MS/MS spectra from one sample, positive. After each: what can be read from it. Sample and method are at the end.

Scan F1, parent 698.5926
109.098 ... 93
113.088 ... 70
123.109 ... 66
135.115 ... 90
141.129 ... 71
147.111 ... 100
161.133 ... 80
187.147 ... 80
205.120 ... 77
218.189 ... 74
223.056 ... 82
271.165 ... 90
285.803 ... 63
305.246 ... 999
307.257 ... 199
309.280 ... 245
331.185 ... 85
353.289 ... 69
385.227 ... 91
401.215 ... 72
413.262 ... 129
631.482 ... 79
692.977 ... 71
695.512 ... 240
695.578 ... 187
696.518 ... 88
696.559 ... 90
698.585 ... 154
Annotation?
Low-mass fragments fit 161.133 C12H17+. Formula: undetermined. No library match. RT 713 s.

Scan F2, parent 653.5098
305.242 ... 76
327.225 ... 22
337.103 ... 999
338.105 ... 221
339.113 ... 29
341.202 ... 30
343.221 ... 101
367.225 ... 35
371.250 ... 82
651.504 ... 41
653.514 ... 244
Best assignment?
Tentative composition C37H74KO6+. This ion alone may not settle the call. RT 712 s.

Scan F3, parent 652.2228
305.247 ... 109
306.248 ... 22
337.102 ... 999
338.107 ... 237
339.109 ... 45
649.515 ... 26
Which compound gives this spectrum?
Formula: undetermined. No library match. RT 721 s.

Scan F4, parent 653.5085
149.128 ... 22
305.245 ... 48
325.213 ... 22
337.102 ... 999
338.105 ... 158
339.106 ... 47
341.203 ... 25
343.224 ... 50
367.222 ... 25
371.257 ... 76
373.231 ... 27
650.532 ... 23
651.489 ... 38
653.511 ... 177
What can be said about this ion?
Tentative composition C37H74KO6+. This ion alone may not settle the call. RT 714 s.

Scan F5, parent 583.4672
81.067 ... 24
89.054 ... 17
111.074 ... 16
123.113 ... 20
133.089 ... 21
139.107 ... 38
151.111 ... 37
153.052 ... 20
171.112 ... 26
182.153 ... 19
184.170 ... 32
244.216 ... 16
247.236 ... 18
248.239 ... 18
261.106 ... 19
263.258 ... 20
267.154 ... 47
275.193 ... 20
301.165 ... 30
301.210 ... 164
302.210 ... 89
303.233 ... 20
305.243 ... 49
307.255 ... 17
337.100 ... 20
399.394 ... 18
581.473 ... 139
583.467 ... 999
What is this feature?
Tentative composition C38H63O4+. This scan alone may not settle the call. RT 716 s.

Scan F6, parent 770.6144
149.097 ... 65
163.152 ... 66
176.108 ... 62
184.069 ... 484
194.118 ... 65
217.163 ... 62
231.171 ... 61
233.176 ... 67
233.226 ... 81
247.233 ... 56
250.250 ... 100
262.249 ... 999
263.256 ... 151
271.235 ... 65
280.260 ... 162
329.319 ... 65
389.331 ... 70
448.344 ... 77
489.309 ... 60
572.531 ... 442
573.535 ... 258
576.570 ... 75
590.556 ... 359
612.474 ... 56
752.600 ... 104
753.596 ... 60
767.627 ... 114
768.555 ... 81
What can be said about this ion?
Composition C44H84NO9+; not identified further. This scan alone may not settle the call. Much of the strong signal is not assigned to this ion. RT 709 s.

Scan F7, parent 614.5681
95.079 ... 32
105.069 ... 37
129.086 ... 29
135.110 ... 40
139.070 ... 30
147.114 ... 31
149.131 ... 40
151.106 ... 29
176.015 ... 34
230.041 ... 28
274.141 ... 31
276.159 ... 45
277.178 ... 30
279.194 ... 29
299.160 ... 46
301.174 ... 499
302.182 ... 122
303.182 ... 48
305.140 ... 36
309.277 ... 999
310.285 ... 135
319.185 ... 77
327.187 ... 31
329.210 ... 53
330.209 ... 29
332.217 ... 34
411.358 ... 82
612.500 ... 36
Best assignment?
Tentative composition C37H76NO5+. RT 719 s.

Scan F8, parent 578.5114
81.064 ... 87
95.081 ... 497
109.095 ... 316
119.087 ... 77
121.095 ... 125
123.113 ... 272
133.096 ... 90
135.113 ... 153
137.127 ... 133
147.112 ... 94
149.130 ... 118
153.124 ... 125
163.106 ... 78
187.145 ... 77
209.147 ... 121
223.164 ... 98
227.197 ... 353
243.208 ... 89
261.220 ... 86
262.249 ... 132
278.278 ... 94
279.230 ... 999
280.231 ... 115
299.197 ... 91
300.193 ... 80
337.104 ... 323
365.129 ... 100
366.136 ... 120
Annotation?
Tentative composition C36H68NO4+. This scan alone may not settle the call. Much of the strong signal is not assigned to this ion. RT 717 s.

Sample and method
Sample origin: Homo sapiens
Instrument: maXis
Study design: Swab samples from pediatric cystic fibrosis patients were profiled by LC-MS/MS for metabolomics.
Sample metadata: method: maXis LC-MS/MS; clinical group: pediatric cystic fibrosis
Data set: Pediatric CF samples
Keywords: Cystic fibrosis, pediatric
MassIVE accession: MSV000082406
